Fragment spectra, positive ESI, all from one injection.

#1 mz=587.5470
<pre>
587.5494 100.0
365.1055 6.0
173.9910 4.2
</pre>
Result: Likely inorganic or metal-containing ion. A better scan would help confirm this. Estimated probability 0.78. RT = 13.0 min

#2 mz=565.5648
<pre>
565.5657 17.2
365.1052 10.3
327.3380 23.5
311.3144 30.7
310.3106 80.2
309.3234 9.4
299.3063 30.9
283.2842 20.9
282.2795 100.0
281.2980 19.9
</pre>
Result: [M+H]+ of C36H72N2O2; a weak lead is N-[2-(hexadecanoylamino)ethyl]octadecanamide, CCCCCCCCCCCCCCCCCC(=O)NCCNC(=O)CCCCCCCCCCCCCCC or something close to it. Likely class: Fatty Acyls. Estimated probability 0.55. RT = 13.1 min.
Candidates for C36H72N2O2 [M+H]+, with the chance of each: N-[2-(hexadecanoylamino)ethyl]octadecanamide, CCCCCCCCCCCCCCCCCC(=O)NCCNC(=O)CCCCCCCCCCCCCCC, p=55% | not listed, p=45%

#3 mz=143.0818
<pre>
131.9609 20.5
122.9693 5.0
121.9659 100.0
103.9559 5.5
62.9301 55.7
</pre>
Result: Tentative composition C6H11N2O2+. Much of the strong signal is not assigned to this ion. RT = 13.1 min

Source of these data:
Source given for the study: food metagenome
Acquired on: maXis
Preparation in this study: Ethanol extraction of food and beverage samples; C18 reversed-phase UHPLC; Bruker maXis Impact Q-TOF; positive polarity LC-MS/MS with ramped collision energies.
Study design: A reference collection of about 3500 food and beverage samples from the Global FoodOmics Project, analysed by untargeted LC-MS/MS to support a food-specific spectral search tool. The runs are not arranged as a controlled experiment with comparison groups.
This injection: extract: ethanol; method: C18 RP-UHPLC, Bruker maXis Impact Q-TOF, positive mode LC-MS/MS; material: food and beverage
Data set: Global Foodomics dataset 3500
